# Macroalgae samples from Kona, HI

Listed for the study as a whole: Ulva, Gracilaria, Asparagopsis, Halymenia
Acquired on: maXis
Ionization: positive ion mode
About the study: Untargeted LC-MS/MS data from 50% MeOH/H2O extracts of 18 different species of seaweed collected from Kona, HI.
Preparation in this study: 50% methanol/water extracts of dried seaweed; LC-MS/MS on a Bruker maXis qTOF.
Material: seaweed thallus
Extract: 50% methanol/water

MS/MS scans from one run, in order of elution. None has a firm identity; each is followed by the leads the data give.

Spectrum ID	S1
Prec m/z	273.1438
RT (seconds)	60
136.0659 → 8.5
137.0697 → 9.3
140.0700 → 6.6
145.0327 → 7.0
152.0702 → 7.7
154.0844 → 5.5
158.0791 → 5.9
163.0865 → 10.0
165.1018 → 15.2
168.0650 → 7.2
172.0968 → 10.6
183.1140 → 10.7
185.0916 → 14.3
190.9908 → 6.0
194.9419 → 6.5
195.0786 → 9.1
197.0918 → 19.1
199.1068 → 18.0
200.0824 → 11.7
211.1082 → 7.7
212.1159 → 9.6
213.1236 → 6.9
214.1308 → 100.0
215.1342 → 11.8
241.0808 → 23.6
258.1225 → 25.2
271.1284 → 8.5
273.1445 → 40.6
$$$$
[M+H]+ of C12H20N2O5; best candidate, uncertain: CCNC1=C(OC)C(=NCC(=O)O)CC(O)(CO)C1. Likely class: Carboxylic acids and derivatives.
Annotated peaks: 140.0700: C7H10NO2+; 152.0702: C8H10NO2+; 163.0865: C9H11N2O+; 165.1018: C9H13N2O+; 168.0650: C8H10NO3+; 172.0968: C8H14NO3+; 185.0916: C8H13N2O3+ (C4H8O2 lost); 197.0918: C9H13N2O3+ (C3H8O2 lost); 199.1068: C9H15N2O3+ (C3H6O2 lost); 211.1082: C10H15N2O3+ (C2H6O2 lost); 213.1236: C10H17N2O3+ (C2H4O2 lost); 273.1445: C12H21N2O5+ (precursor)
Chance of each structure for C12H20N2O5 [M+H]+: CCNC1=C(OC)C(=NCC(=O)O)CC(O)(CO)C1: 0.52; other: 0.48

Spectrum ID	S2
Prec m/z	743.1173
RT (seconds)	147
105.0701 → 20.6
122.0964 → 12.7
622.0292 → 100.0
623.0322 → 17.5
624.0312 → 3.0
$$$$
By mass alone: 122.0964 C8H12N+, 105.0701 C8H9+. No confident formula. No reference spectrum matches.

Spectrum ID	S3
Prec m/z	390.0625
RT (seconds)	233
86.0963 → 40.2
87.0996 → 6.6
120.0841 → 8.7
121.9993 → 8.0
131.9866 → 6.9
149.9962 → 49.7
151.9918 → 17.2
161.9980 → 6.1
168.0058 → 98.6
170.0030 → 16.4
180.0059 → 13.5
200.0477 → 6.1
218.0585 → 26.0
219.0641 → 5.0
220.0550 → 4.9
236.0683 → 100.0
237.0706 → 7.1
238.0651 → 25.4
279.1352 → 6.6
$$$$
By mass alone: 86.0963 C5H12N+. No confident formula. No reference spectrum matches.

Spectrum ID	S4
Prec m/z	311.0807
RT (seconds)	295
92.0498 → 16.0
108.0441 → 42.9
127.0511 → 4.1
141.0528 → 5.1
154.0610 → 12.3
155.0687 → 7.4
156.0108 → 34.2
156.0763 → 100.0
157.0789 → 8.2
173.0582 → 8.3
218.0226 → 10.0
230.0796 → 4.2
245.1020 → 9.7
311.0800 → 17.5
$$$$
[M+H]+ of C12H14N4O4S, probably Sulfadimethoxine, COc1cc(NS(=O)(=O)c2ccc(N)cc2)nc(OC)n1.
Annotated peaks: 92.0498: C6H6N+ (piece *c1ccc(N)cc1); 108.0441: C6H6NO+; 154.0610: C6H8N3O2+ (piece *Nc1cc(OC)nc(OC)n1); 156.0108: C6H6NO2S+ (piece *S(=O)(=O)c1ccc(N)cc1); 156.0763: C6H10N3O2+ (piece *Nc1cc(OC)nc(OC)n1); 218.0226: C6H8N3O4S+ (piece *S(=O)(=O)Nc1cc(OC)nc(OC)n1); 245.1020: C12H13N4O2+ (H2O2S lost); 311.0800: C12H15N4O4S+ (precursor)
Chance of each structure for C12H14N4O4S [M+H]+: Sulfadimethoxine, COc1cc(NS(=O)(=O)c2ccc(N)cc2)nc(OC)n1: 0.79; sulphamoprine, COc1cc(OC)nc(NS(=O)(=O)c2ccc(N)cc2)n1: 0.09; Sulfadoxine, COc1ncnc(NS(=O)(=O)c2ccc(N)cc2)c1OC: 0.05; other: 0.07

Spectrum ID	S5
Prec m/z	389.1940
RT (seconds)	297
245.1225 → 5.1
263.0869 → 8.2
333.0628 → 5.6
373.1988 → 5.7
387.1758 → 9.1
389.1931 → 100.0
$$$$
Ion formula probably C20H30NaO6+.

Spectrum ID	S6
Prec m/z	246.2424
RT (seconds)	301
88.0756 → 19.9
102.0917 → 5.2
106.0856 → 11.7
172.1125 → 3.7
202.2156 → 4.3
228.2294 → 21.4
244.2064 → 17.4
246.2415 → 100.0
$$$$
Composition C14H32NO2+; not identified further.

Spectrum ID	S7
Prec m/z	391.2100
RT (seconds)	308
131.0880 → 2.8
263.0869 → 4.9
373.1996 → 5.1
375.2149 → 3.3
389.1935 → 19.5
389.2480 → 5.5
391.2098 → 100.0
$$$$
C20H32NaO6+; most likely C20H32O6 as [M+Na]+. No structure assigned.

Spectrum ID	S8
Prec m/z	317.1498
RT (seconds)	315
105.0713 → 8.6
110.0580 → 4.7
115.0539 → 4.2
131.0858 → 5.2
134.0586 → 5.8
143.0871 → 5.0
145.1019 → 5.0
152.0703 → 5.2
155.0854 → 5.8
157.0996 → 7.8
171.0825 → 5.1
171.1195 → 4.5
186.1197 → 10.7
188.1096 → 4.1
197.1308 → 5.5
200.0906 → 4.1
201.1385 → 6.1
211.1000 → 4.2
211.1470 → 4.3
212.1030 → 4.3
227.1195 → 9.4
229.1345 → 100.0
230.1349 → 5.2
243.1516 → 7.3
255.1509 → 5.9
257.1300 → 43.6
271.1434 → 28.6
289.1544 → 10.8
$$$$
Losses from the precursor: CO to 289.1544, CH2O2 to 271.1434. By mass alone: 155.0854 C12H11+, 145.1019 C11H13+, 131.0858 C10H11+. No confident formula. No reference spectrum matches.

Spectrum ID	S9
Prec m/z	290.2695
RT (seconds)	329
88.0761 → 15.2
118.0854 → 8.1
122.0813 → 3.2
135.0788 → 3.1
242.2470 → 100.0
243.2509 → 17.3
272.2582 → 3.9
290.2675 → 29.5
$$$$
C16H36NO3+; most likely C16H35NO3 as [M+H]+. No structure assigned. Likely class: Organonitrogen compounds.
Annotated peaks: 88.0761: C4H10NO+; 118.0854: C5H12NO2+; 242.2470: C15H32NO+ (CH4O2 lost); 290.2675: C16H36NO3+ (precursor)
Chance of each structure for C16H35NO3 [M+H]+: N,N-bis(2-hydroxyethyl)dodecan-1-amine oxide, CCCCCCCCCCCC[N+]([O-])(CCO)CCO: 0.46; other: 0.54

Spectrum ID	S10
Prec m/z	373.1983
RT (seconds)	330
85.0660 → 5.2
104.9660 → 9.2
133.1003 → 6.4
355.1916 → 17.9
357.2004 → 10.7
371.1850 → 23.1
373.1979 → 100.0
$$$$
C20H30NaO5+; most likely C20H30O5 as [M+Na]+. No structure assigned.

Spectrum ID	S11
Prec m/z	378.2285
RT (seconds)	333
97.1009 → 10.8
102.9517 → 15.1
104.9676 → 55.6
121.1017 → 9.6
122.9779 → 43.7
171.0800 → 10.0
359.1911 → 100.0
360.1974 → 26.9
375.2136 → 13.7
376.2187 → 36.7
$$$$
By mass alone: 121.1017 C9H13+, 97.1009 C7H13+. No confident formula. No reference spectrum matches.

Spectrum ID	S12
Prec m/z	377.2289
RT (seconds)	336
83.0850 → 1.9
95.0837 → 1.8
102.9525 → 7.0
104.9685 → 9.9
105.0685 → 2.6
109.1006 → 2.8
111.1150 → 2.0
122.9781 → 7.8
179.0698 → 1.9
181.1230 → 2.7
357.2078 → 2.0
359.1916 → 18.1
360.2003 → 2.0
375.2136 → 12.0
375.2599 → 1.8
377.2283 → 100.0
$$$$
Composition C20H34NaO5+; not identified further. This scan alone may not settle the call.

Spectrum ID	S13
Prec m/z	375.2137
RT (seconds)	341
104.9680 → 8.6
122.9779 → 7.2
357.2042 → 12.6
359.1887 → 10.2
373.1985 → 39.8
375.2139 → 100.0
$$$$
C20H32NaO5+; most likely C20H32O5 as [M+Na]+. No structure assigned.

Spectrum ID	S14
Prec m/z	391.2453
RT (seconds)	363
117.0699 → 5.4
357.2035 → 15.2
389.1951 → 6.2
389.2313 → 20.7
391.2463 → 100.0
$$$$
Composition C21H36NaO5+; not identified further.

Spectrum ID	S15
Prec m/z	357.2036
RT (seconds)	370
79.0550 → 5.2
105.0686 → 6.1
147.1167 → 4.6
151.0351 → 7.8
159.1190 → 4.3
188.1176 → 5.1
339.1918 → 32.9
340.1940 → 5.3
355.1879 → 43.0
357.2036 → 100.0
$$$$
C20H30NaO4+; most likely C20H30O4 as [M+Na]+. No structure assigned.

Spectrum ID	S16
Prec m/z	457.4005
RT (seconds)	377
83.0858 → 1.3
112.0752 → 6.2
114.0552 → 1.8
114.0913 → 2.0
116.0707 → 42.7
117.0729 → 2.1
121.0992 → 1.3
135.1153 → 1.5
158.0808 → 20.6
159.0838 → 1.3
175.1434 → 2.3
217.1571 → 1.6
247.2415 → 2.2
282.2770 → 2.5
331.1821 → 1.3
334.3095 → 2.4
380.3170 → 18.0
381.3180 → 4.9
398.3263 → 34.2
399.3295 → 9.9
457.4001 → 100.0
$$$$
Losses from the precursor: C3H9N to 398.3263. By mass alone: 116.0707 C5H10NO2+. Tentative formulas, best first: C26H53N2O4+ (score 0.38, explains 66%). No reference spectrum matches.

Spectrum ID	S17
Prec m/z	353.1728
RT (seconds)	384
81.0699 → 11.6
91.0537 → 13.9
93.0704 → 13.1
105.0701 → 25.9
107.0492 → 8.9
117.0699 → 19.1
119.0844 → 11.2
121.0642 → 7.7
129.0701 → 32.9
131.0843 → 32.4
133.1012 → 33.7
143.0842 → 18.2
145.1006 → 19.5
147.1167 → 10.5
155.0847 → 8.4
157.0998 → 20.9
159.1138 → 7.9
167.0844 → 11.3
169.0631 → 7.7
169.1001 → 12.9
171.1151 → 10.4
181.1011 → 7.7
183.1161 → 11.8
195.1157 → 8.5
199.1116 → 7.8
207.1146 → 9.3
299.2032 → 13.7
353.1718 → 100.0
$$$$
Losses from the precursor: C6H10O4 to 207.1146. By mass alone: 169.1001 C13H13+, 155.0847 C12H11+, 147.1167 C11H15+, 145.1006 C11H13+, 133.1012 C10H13+, 129.0701 C10H9+, 117.0699 C9H9+, 107.0492 C7H7O+, 105.0701 C8H9+, 93.0704 C7H9+, 91.0537 C7H7+, 81.0699 C6H9+. No confident formula. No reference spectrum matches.

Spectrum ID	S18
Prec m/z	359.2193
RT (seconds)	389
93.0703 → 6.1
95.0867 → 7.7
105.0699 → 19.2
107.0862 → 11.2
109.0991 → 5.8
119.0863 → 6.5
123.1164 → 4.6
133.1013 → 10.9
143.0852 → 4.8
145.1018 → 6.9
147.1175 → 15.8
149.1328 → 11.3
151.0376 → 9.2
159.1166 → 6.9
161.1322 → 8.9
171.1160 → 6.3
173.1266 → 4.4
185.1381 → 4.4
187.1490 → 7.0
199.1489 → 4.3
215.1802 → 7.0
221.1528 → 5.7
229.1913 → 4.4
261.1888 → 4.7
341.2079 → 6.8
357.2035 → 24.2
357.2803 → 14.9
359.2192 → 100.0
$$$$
C20H32NaO4+; most likely C20H32O4 as [M+Na]+. No structure assigned.
Annotated peaks: 93.0703: C7H9+; 105.0699: C8H9+; 107.0862: C8H11+; 119.0863: C9H11+; 123.1164: C9H15+; 133.1013: C10H13+; 143.0852: C11H11+; 145.1018: C11H13+; 147.1175: C11H15+; 149.1328: C11H17+; 159.1166: C12H15+; 161.1322: C12H17+; 171.1160: C13H15+; 199.1489: C15H19+; 215.1802: C16H23+; 221.1528: C14H21O2+; 341.2079: C20H30NaO3+ (H2O lost); 359.2192: C20H32NaO4+ (precursor)

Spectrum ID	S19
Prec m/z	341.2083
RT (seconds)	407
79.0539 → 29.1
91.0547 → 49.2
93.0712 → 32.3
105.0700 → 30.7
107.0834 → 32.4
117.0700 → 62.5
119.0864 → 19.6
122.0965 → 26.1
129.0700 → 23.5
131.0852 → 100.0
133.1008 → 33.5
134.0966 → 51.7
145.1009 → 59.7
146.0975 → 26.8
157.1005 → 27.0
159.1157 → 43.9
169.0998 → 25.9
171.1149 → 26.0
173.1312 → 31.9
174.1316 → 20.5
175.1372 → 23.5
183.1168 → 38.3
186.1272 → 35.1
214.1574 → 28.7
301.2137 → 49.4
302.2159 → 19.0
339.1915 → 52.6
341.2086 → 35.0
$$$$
Ion formula probably C20H30NaO3+.
Annotated peaks: 79.0539: C6H7+; 91.0547: C7H7+; 105.0700: C8H9+; 117.0700: C9H9+; 129.0700: C10H9+; 131.0852: C10H11+; 133.1008: C10H13+; 145.1009: C11H13+; 157.1005: C12H13+; 159.1157: C12H15+; 183.1168: C14H15+; 341.2086: C20H30NaO3+ (precursor)
